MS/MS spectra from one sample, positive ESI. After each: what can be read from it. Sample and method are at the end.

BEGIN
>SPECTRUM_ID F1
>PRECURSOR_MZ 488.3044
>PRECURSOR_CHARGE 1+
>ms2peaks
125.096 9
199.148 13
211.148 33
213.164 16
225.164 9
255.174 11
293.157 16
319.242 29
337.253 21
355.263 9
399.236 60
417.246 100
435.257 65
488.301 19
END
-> Ion C25H46NO6S+, likely [M+NH4]+ of C25H42O6S; structure open. Estimated probability 0.80. tR 303 s.
Assigned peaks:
m/z 125.096 C8H13O+
m/z 199.148 C15H19+
m/z 211.148 C16H19+
m/z 213.164 C16H21+
m/z 225.164 C17H21+
m/z 255.174 C18H23O+
m/z 319.242 C24H31+ loss of CH15NO6S
m/z 337.253 C24H33O+ loss of CH13NO5S
m/z 355.263 C24H35O2+ loss of CH11NO4S
m/z 399.236 C25H35O2S+ loss of H11NO4
m/z 417.246 C25H37O3S+ loss of H9NO3
m/z 435.257 C25H39O4S+ loss of 2 H2O + NH3
m/z 488.301 C25H46NO6S+ precursor
Chance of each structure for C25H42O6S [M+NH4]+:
CC(CCC(=O)O)C1CCC2C3C(O)CC4CC(S(C)(=O)=O)CCC4(C)C3CC(O)C12C (in silico) (0.09)
CC(CCC(=O)S(C)(=O)=O)C1CCC2C3C(O)CC4CC(O)CCC4(C)C3CC(O)C12C (in silico) (0.04)
CC(CCC(=O)O)C1CCC2C3C(O)CC4CC(O)CC(S(C)(=O)=O)C4(C)C3CCC12C (0.03)
not listed (0.84)

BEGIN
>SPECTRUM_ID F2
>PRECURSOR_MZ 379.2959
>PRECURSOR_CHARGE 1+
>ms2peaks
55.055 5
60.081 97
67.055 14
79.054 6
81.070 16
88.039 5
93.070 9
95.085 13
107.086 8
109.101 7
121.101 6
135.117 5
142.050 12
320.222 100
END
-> Tentative composition C22H39N2O3+. This spectrum alone may not be enough to confirm it. Estimated probability 0.60. tR 310 s.
Assigned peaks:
m/z 55.055 C4H7+
m/z 60.081 C3H10N+
m/z 67.055 C5H7+
m/z 79.054 C6H7+
m/z 81.070 C6H9+
m/z 88.039 C3H6NO2+
m/z 93.070 C7H9+
m/z 95.085 C7H11+
m/z 107.086 C8H11+
m/z 109.101 C8H13+
m/z 135.117 C10H15+
m/z 142.050 C6H8NO3+
m/z 320.222 C19H30NO3+ loss of C3H9N

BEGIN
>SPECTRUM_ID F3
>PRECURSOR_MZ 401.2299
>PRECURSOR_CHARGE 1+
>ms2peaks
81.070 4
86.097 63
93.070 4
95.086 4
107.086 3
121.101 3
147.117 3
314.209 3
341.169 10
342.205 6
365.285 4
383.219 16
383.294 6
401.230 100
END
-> Precursor loses H2O to 383.219. Low-mass fragments fit 147.117 C11H15+, 95.086 C7H11+, 93.070 C7H9+, 86.097 C5H12N+, 81.070 C6H9+. Possible markers: 86.097 (leucine or isoleucine immonium). Formula: undetermined. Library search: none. tR 310 s.

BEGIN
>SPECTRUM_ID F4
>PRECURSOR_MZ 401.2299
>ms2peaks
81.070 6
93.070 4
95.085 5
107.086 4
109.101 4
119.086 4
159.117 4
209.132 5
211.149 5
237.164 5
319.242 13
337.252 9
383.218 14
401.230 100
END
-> Ion C22H34NaO5+, likely [M+Na]+ of C22H34O5; structure open. Estimated probability 0.73. tR 285 s.
Assigned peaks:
m/z 81.070 C6H9+
m/z 93.070 C7H9+
m/z 95.085 C7H11+
m/z 107.086 C8H11+
m/z 109.101 C8H13+
m/z 119.086 C9H11+
m/z 159.117 C12H15+
m/z 209.132 C16H17+ loss of C6H17NaO5
m/z 211.149 C16H19+ loss of C6H15NaO5
m/z 401.230 C22H34NaO5+ precursor

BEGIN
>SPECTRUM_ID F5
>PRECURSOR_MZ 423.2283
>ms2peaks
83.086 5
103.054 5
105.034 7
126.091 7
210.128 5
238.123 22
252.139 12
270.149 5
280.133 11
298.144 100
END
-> Tentative composition C25H31N2O4+. Estimated probability 0.80. tR 310 s.
Assigned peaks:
m/z 83.086 C6H11+
m/z 103.054 C8H7+
m/z 105.034 C7H5O+
m/z 126.091 C7H12NO+
m/z 210.128 C15H16N+
m/z 238.123 C16H16NO+ loss of C9H15NO3
m/z 252.139 C17H18NO+ loss of C8H13NO3
m/z 270.149 C17H20NO2+ loss of C8H11NO2
m/z 280.133 C18H18NO2+ loss of C7H13NO2
m/z 298.144 C18H20NO3+ loss of C7H11NO

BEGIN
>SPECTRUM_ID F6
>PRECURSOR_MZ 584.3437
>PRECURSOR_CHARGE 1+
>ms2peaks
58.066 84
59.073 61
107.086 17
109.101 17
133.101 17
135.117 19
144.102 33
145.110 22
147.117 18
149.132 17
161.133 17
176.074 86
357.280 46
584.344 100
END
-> Low-mass fragments fit 161.133 C12H17+, 149.132 C11H17+, 147.117 C11H15+, 144.102 C7H14NO2+, 135.117 C10H15+, 133.101 C10H13+, 109.101 C8H13+, 107.086 C8H11+, 58.066 C3H8N+. Formula: undetermined. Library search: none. tR 326 s.

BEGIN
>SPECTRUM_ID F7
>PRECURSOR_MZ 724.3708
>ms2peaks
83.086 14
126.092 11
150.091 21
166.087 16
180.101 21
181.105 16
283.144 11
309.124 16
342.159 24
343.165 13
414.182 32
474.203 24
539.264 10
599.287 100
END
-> Low-mass fragments fit 166.087 C9H12NO2+, 150.091 C9H12NO+, 126.092 C7H12NO+, 83.086 C6H11+. Formula: undetermined. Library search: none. tR 298 s.

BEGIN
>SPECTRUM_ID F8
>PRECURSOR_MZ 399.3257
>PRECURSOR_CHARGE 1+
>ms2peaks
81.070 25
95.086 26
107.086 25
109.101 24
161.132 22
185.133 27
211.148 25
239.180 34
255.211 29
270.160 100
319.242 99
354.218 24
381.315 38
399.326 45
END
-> Ion formula C27H43O2+; adduct and structure open. Estimated probability 1.00. tR 290 s.
Assigned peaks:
m/z 81.070 C6H9+
m/z 95.086 C7H11+
m/z 107.086 C8H11+
m/z 109.101 C8H13+
m/z 161.132 C12H17+
m/z 185.133 C14H17+
m/z 211.148 C16H19+ loss of C11H24O2
m/z 239.180 C18H23+ loss of C9H20O2
m/z 255.211 C19H27+ loss of C8H16O2
m/z 319.242 C24H31+ loss of C3H12O2
m/z 381.315 C27H41O+ loss of H2O
m/z 399.326 C27H43O2+ precursor

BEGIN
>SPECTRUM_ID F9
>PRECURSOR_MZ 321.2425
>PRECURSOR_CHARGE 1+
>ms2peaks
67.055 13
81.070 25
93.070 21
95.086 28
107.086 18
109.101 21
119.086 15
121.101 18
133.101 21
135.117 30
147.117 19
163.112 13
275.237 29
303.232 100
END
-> [M+H]+ of C20H32O3; a weak lead is 12,15-Epoxy-13,14-dimethyloctadeca-12,14,16-trienoic acid, CC=Cc1oc(CCCCCCCCCCC(=O)O)c(C)c1C or something close to it. Estimated probability 0.56. tR 321 s.
Assigned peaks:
m/z 67.055 C5H7+
m/z 81.070 C6H9+
m/z 93.070 C7H9+
m/z 95.086 C7H11+
m/z 107.086 C8H11+
m/z 109.101 C8H13+
m/z 119.086 C9H11+
m/z 133.101 C10H13+ loss of C10H20O3
m/z 135.117 C10H15+ loss of C10H18O3
m/z 147.117 C11H15+ loss of C9H18O3
m/z 163.112 C11H15O+ loss of C9H18O2
m/z 275.237 C19H31O+ loss of CH2O2
m/z 303.232 C20H31O2+ loss of H2O
Chance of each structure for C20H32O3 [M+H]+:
12,15-Epoxy-13,14-dimethyloctadeca-12,14,16-trienoic acid, CC=Cc1oc(CCCCCCCCCCC(=O)O)c(C)c1C (0.56)
6-Oxocativic acid, CC1=CC(=O)C2C(C)(C)CCCC2(C)C1CCC(C)CC(=O)O (0.06)
not listed (0.38)

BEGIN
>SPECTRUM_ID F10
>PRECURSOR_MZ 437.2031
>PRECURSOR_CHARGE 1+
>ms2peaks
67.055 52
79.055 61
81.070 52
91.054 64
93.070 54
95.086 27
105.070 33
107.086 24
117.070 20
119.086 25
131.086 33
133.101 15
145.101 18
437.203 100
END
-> Low-mass fragments fit 145.101 C11H13+, 133.101 C10H13+, 131.086 C10H11+, 119.086 C9H11+, 117.070 C9H9+, 107.086 C8H11+, 105.070 C8H9+, 95.086 C7H11+, 93.070 C7H9+, 91.054 C7H7+, 81.070 C6H9+, 79.055 C6H7+, 67.055 C5H7+. Possible markers: 91.054 (benzyl or tropylium). Candidate ion formulas, none certain: C20H29N4O7+ (score 0.38, explains 93%); C19H33O11+ (score 0.30, explains 93%). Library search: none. tR 316 s.

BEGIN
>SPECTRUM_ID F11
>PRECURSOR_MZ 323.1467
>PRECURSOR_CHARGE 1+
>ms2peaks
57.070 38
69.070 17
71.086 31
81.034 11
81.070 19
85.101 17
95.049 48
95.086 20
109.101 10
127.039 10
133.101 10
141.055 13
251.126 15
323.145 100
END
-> Tentative composition C15H24NaO6+. Estimated probability 0.57. tR 316 s.
Assigned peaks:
m/z 57.070 C4H9+
m/z 69.070 C5H9+
m/z 71.086 C5H11+
m/z 81.034 C5H5O+
m/z 81.070 C6H9+
m/z 85.101 C6H13+
m/z 95.049 C6H7O+
m/z 95.086 C7H11+
m/z 109.101 C8H13+
m/z 127.039 C6H7O3+ loss of C9H17NaO3
m/z 133.101 C10H13+ loss of C5H11NaO6
m/z 141.055 C7H9O3+ loss of C8H15NaO3
m/z 251.126 C12H20NaO4+ loss of C3H4O2
m/z 323.145 C15H24NaO6+ precursor

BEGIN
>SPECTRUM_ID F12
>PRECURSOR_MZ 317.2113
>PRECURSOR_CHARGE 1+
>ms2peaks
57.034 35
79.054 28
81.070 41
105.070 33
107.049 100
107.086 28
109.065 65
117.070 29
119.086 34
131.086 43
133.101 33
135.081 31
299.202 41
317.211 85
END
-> Tentatively the lipid FA 20:6;O (C20H28O3, [M+H]+). Estimated probability 0.50. tR 319 s.
Assigned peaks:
m/z 57.034 C3H5O+
m/z 79.054 C6H7+
m/z 81.070 C6H9+
m/z 105.070 C8H9+
m/z 107.049 C7H7O+
m/z 107.086 C8H11+
m/z 109.065 C7H9O+
m/z 117.070 C9H9+
m/z 119.086 C9H11+ loss of C11H18O3
m/z 131.086 C10H11+ loss of C10H18O3
m/z 133.101 C10H13+ loss of C10H16O3
m/z 135.081 C9H11O+ loss of C11H18O2
m/z 299.202 C20H27O2+ loss of H2O
m/z 317.211 C20H29O3+ precursor

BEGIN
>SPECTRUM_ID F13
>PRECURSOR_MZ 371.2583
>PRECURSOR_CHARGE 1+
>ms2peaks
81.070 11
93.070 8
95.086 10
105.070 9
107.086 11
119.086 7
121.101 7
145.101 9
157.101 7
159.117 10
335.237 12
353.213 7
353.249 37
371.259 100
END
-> Ion C24H35O3+, likely [M+H-2H2O]+ of C24H38O5; structure open. Estimated probability 0.87. tR 296 s.
Assigned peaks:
m/z 81.070 C6H9+
m/z 93.070 C7H9+
m/z 95.086 C7H11+
m/z 105.070 C8H9+
m/z 107.086 C8H11+
m/z 119.086 C9H11+
m/z 145.101 C11H13+
m/z 157.101 C12H13+
m/z 159.117 C12H15+
m/z 335.237 C24H31O+ loss of 2 H2O
m/z 371.259 C24H35O3+ precursor
Chance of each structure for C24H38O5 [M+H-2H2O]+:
CC(CCC(=O)O)C1CCC2C3=C(CC(O)C21C)C1(C)CCC(O)CC1CC3O (0.10)
not listed (0.90)

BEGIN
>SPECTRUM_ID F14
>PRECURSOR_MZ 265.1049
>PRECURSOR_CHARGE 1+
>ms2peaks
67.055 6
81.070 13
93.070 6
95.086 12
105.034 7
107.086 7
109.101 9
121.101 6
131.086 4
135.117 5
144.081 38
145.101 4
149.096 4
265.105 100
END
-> Ion C12H18NaO5+, likely [M+Na]+ of C12H18O5; structure open. A better scan would help confirm this. Estimated probability 0.72. tR 283 s.
Assigned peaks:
m/z 67.055 C5H7+ loss of C7H11NaO5
m/z 81.070 C6H9+ loss of C6H9NaO5
m/z 93.070 C7H9+ loss of C5H9NaO5
m/z 95.086 C7H11+ loss of C5H7NaO5
m/z 105.034 C7H5O+ loss of C5H13NaO4
m/z 107.086 C8H11+ loss of C4H7NaO5
m/z 109.101 C8H13+ loss of C4H5NaO5
m/z 131.086 C10H11+ loss of C2H7NaO5
m/z 135.117 C10H15+ loss of C2H3NaO5
m/z 145.101 C11H13+ loss of CH5NaO5
m/z 149.096 C10H13O+ loss of C2H5NaO4
m/z 265.105 C12H18NaO5+ precursor

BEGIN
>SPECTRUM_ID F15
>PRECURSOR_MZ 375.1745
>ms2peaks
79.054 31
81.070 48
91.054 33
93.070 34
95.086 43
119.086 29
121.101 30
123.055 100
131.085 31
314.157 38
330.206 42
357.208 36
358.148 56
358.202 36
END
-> Precursor loses NH3 to 358.148. Low-mass fragments fit 131.085 C10H11+, 123.055 C6H7N2O+, 119.086 C9H11+, 95.086 C7H11+, 93.070 C7H9+, 91.054 C7H7+, 81.070 C6H9+, 79.054 C6H7+. Possible markers: 91.054 (benzyl or tropylium). Candidate ion formulas, none certain: C20H27N2O3S+ (score 0.44, explains 85%). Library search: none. tR 287 s.

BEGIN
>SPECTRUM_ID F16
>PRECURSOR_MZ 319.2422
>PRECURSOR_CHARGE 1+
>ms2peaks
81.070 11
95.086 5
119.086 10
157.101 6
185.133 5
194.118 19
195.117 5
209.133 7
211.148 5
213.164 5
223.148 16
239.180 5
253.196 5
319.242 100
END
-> Tentative composition C24H31+. This ion alone may not settle the call. Estimated probability 0.80. tR 280 s.
Assigned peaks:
m/z 81.070 C6H9+
m/z 95.086 C7H11+
m/z 119.086 C9H11+
m/z 157.101 C12H13+ loss of C12H18
m/z 185.133 C14H17+ loss of C10H14
m/z 195.117 C15H15+ loss of C9H16
m/z 209.133 C16H17+ loss of C8H14
m/z 211.148 C16H19+ loss of C8H12
m/z 213.164 C16H21+ loss of C8H10
m/z 223.148 C17H19+ loss of C7H12
m/z 239.180 C18H23+ loss of C6H8
m/z 253.196 C19H25+ loss of C5H6
m/z 319.242 C24H31+ precursor

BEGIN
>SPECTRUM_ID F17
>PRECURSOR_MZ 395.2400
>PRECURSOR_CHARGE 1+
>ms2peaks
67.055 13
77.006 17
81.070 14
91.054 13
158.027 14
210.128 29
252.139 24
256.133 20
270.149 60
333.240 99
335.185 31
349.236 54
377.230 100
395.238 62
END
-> Precursor loses H2O to 377.230. Low-mass fragments fit 91.054 C7H7+, 81.070 C6H9+, 67.055 C5H7+. Formula: undetermined. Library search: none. tR 312 s.

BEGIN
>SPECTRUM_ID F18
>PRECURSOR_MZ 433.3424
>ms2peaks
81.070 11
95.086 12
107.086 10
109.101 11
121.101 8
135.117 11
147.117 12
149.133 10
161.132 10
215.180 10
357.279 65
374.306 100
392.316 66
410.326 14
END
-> Candidate ion formulas, none certain: C26H45N2O3+ (score 0.82, explains 95%). If right, neutral C26H44N2O3, [M+H]+. Assuming C26H45N2O3+: main product ions: 392.316 C24H42NO3+, 374.306 C24H40NO2+, 357.279 C24H37O2+, 215.180 C16H23+, 161.132 C12H17+, 149.133 C11H17+, 147.117 C11H15+, 135.117 C10H15+, 109.101 C8H13+, 107.086 C8H11+, 95.086 C7H11+, 81.070 C6H9+. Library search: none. tR 275 s.

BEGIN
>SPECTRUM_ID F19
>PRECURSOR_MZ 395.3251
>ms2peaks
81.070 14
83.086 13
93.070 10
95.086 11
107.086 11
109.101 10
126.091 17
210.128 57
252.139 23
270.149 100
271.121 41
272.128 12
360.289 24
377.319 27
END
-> Precursor loses H2O + NH3 to 360.289. Low-mass fragments fit 126.091 C7H12NO+, 109.101 C8H13+, 107.086 C8H11+, 95.086 C7H11+, 93.070 C7H9+, 83.086 C6H11+, 81.070 C6H9+. Formula: undetermined. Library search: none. tR 276 s.

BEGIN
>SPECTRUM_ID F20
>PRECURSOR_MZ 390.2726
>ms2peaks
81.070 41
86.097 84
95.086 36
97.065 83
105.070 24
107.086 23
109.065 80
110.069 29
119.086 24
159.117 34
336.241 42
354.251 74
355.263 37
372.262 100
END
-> Precursor loses H2O to 372.262, 2 H2O to 354.251, 3 H2O to 336.241. Low-mass fragments fit 159.117 C12H15+, 119.086 C9H11+, 109.065 C7H9O+, 107.086 C8H11+, 105.070 C8H9+, 97.065 C6H9O+, 95.086 C7H11+, 86.097 C5H12N+, 81.070 C6H9+. Possible markers: 86.097 (leucine or isoleucine immonium). Candidate ion formulas, none certain: C20H37N3NaO3+ (score 0.16, explains 87%). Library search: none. tR 317 s.

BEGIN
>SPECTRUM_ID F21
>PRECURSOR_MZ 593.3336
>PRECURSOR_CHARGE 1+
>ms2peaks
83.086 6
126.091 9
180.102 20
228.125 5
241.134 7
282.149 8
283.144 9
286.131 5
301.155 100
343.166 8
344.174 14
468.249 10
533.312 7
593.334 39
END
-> Ion C33H45N4O6+, likely [M+H]+ of C33H44N4O6; structure open. Class: Tetrapyrroles and derivatives. Estimated probability 1.00. tR 282 s.
Assigned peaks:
m/z 83.086 C6H11+
m/z 126.091 C7H12NO+
m/z 180.102 C10H14NO2+
m/z 241.134 C15H17N2O+
m/z 282.149 C18H20NO2+
m/z 283.144 C17H19N2O2+
m/z 301.155 C17H21N2O3+
m/z 343.166 C19H23N2O4+
m/z 344.174 C19H24N2O4+•
m/z 468.249 C26H34N3O5+ loss of C7H11NO
m/z 533.312 C31H41N4O4+ loss of C2H4O2
m/z 593.334 C33H45N4O6+ precursor
Chance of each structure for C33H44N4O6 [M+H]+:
Urobilinogen, CCC1=C(C)C(Cc2[nH]c(Cc3[nH]c(CC4NC(=O)C(C)=C4CC)c(C)c3CCC(=O)O)c(CCC(=O)O)c2C)NC1=O (0.30)
not listed (0.70)

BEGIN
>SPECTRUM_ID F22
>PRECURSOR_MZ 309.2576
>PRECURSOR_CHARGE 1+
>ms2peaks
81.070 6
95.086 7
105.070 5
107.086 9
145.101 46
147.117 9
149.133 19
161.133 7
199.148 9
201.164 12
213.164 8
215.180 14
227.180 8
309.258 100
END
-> Tentative composition C23H33+. This spectrum alone may not be enough to confirm it. Estimated probability 0.55. tR 328 s.
Assigned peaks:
m/z 81.070 C6H9+
m/z 95.086 C7H11+
m/z 105.070 C8H9+
m/z 107.086 C8H11+
m/z 145.101 C11H13+ loss of C12H20
m/z 147.117 C11H15+ loss of C12H18
m/z 149.133 C11H17+ loss of C12H16
m/z 161.133 C12H17+ loss of C11H16
m/z 199.148 C15H19+ loss of C8H14
m/z 201.164 C15H21+ loss of C8H12
m/z 213.164 C16H21+ loss of C7H12
m/z 215.180 C16H23+ loss of C7H10
m/z 227.180 C17H23+ loss of C6H10
m/z 309.258 C23H33+ precursor

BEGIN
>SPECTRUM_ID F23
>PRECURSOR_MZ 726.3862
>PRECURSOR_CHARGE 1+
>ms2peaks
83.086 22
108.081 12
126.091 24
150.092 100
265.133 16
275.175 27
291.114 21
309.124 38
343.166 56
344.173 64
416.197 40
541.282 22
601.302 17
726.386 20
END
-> Tentative composition C41H52N5O7+. Estimated probability 0.54. tR 298 s.
Assigned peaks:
m/z 83.086 C6H11+
m/z 108.081 C7H10N+
m/z 126.091 C7H12NO+
m/z 150.092 C9H12NO+
m/z 265.133 C17H17N2O+
m/z 275.175 C16H23N2O2+
m/z 291.114 C18H15N2O2+
m/z 309.124 C18H17N2O3+
m/z 343.166 C19H23N2O4+
m/z 344.173 C19H24N2O4+•
m/z 416.197 C25H26N3O3+
m/z 541.282 C32H37N4O4+ loss of C9H15NO3
m/z 601.302 C34H41N4O6+ loss of C7H11NO
m/z 726.386 C41H52N5O7+ precursor

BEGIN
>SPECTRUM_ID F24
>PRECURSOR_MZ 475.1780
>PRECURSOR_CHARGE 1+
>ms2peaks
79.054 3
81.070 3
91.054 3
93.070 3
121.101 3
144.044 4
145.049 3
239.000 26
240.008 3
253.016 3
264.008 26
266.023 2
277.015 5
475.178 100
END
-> Low-mass fragments fit 93.070 C7H9+, 91.054 C7H7+, 81.070 C6H9+, 79.054 C6H7+. Formula: undetermined. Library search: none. tR 313 s.

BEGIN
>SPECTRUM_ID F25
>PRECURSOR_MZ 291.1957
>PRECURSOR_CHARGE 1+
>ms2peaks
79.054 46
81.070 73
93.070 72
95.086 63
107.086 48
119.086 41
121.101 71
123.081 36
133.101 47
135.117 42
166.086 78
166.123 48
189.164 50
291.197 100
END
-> Ion formula C18H27O3+; adduct and structure open. Estimated probability 1.00. tR 322 s.
Assigned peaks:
m/z 79.054 C6H7+
m/z 81.070 C6H9+
m/z 93.070 C7H9+ loss of C11H18O3
m/z 95.086 C7H11+ loss of C11H16O3
m/z 107.086 C8H11+ loss of C10H16O3
m/z 119.086 C9H11+ loss of C9H16O3
m/z 123.081 C8H11O+ loss of C10H16O2
m/z 133.101 C10H13+ loss of C8H14O3
m/z 135.117 C10H15+ loss of C8H12O3
m/z 189.164 C14H21+ loss of C4H6O3
m/z 291.197 C18H27O3+ precursor

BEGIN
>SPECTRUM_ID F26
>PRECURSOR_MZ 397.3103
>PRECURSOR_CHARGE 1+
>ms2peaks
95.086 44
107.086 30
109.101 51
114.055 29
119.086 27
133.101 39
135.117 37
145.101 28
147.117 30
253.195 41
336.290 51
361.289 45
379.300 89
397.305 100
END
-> Precursor loses H2O to 379.300, 2 H2O to 361.289. Low-mass fragments fit 147.117 C11H15+, 145.101 C11H13+, 135.117 C10H15+, 133.101 C10H13+, 119.086 C9H11+, 114.055 C5H8NO2+, 109.101 C8H13+, 107.086 C8H11+, 95.086 C7H11+. Formula: undetermined. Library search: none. tR 327 s.

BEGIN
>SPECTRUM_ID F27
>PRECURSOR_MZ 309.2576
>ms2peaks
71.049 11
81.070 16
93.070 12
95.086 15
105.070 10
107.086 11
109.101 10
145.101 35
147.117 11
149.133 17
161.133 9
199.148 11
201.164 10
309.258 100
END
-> Tentative composition C23H33+. Estimated probability 0.54. tR 306 s.
Assigned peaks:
m/z 81.070 C6H9+
m/z 93.070 C7H9+
m/z 95.086 C7H11+
m/z 105.070 C8H9+
m/z 107.086 C8H11+
m/z 109.101 C8H13+
m/z 145.101 C11H13+ loss of C12H20
m/z 147.117 C11H15+ loss of C12H18
m/z 149.133 C11H17+ loss of C12H16
m/z 161.133 C12H17+ loss of C11H16
m/z 199.148 C15H19+ loss of C8H14
m/z 201.164 C15H21+ loss of C8H12
m/z 309.258 C23H33+ precursor

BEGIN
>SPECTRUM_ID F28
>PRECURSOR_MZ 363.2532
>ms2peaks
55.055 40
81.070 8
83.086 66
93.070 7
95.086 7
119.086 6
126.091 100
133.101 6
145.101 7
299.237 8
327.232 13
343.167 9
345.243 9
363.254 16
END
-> Ion formula C22H35O4+; adduct and structure open. Estimated probability 1.00. tR 299 s.
Assigned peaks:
m/z 55.055 C4H7+
m/z 81.070 C6H9+
m/z 83.086 C6H11+
m/z 93.070 C7H9+
m/z 95.086 C7H11+
m/z 119.086 C9H11+
m/z 133.101 C10H13+
m/z 145.101 C11H13+
m/z 299.237 C21H31O+ loss of CH2O2 + H2O
m/z 327.232 C22H31O2+ loss of 2 H2O
m/z 345.243 C22H33O3+ loss of H2O
m/z 363.254 C22H35O4+ precursor

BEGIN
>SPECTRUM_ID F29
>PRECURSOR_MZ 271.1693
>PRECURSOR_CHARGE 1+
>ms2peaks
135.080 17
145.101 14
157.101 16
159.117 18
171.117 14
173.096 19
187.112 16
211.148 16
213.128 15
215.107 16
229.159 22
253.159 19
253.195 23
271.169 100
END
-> Ion formula C18H23O2+; adduct and structure open. Estimated probability 1.00. tR 288 s.
Assigned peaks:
m/z 135.080 C9H11O+ loss of C9H12O
m/z 145.101 C11H13+ loss of C7H10O2
m/z 157.101 C12H13+ loss of C6H10O2
m/z 159.117 C12H15+ loss of C6H8O2
m/z 171.117 C13H15+ loss of C5H8O2
m/z 173.096 C12H13O+ loss of C6H10O
m/z 187.112 C13H15O+ loss of C5H8O
m/z 211.148 C16H19+ loss of C2H4O2
m/z 213.128 C15H17O+ loss of C3H6O
m/z 215.107 C14H15O2+ loss of C4H8
m/z 229.159 C16H21O+ loss of C2H2O
m/z 253.159 C18H21O+ loss of H2O
m/z 271.169 C18H23O2+ precursor

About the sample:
Source given for the study: environmental samples
MS platform: Q Exactive
Preparation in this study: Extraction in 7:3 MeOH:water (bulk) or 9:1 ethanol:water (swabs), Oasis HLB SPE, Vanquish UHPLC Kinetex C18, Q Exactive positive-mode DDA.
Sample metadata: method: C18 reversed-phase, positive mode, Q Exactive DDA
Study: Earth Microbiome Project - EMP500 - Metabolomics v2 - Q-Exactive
